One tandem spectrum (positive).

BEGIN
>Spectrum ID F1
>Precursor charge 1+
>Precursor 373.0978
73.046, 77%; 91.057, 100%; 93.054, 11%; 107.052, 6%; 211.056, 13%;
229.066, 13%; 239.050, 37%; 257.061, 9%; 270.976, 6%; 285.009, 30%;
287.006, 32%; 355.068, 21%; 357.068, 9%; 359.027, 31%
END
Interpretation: Reads as siloxane background ion. A better scan would help confirm this. Retention 4.1 min.

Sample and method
Source: Homo sapiens
MS platform: Orbitrap Fusion Lumos
Method: C18 HSS T3, positive mode
Extract: cold ethanol protein precipitation
Material: plasma (NIST RM 8231 suite)
Group: suite 1 material C
Title: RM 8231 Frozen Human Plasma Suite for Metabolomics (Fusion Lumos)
